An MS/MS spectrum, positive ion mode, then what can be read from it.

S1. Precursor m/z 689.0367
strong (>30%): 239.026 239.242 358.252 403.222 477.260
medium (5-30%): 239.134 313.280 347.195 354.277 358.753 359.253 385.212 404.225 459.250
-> Formula: undetermined. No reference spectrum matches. Observed at 473 s.

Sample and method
Sample origin: Homo sapiens
Instrument: maXis
Preparation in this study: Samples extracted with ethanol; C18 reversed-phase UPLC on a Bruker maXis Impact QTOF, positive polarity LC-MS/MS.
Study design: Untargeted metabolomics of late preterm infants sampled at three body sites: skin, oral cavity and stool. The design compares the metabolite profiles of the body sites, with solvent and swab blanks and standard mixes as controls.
Clinical group: healthy late preterm infant
Method: C18 RP-UPLC maXis Impact positive mode
Material: feces
MassIVE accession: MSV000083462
